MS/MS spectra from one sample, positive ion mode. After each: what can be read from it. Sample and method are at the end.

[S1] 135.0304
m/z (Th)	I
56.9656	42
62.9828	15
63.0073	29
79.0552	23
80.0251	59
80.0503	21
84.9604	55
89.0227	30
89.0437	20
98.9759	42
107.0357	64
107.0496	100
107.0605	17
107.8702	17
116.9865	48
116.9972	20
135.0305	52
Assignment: Precursor loses CO to 107.0357. Fragments with one fitting formula: 107.0357 C4H3N4+, 80.0503 C5H6N+, 80.0251 C3H2N3+. Observed at 0.5 min.

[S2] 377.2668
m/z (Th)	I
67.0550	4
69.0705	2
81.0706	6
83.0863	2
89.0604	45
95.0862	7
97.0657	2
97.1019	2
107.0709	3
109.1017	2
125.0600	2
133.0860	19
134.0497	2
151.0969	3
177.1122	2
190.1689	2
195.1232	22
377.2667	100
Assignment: Ion formula probably C21H38NaO4+. This ion alone may not settle the call. (p = 0.85). Observed at 7.4 min.
Fragment ions: 67.0550 C5H7+ | 69.0705 C5H9+ | 81.0706 C6H9+ | 83.0863 C6H11+ | 95.0862 C7H11+ | 97.0657 C6H9O+ | 97.1019 C7H13+ | 107.0709 C4H11O3+ | 109.1017 C8H13+ | 125.0600 C7H9O2+ | 151.0969 C6H15O4+ | 377.2667 C21H38NaO4+ (precursor)

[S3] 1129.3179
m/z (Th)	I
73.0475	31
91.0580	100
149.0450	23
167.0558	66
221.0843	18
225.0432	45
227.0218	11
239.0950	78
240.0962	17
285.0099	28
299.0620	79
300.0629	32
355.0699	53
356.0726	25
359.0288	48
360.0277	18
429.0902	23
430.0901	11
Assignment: Reads as siloxane background ion. (p = 0.95). Observed at 10.2 min.

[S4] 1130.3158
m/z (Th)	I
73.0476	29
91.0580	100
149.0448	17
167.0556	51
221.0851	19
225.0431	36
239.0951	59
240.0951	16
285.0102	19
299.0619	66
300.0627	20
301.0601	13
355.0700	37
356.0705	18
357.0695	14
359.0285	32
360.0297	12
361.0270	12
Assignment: Reads as siloxane background ion. (p = 0.95). Observed at 10.6 min.

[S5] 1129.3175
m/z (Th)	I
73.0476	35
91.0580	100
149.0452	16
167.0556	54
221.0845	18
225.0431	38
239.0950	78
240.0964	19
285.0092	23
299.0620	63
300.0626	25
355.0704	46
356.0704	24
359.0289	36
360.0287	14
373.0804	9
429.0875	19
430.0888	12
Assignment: Reads as siloxane background ion. (p = 0.95). Observed at 10.9 min.

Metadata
Species: Homo sapiens
MS platform: Q Exactive
Study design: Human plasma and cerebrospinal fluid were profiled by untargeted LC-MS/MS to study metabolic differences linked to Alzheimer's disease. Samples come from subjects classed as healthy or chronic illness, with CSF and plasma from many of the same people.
Sample metadata: method: C18 reverse phase, positive mode, Q Exactive; extract: methanol-water (4:1); material: blood plasma; clinical group: healthy
Dataset: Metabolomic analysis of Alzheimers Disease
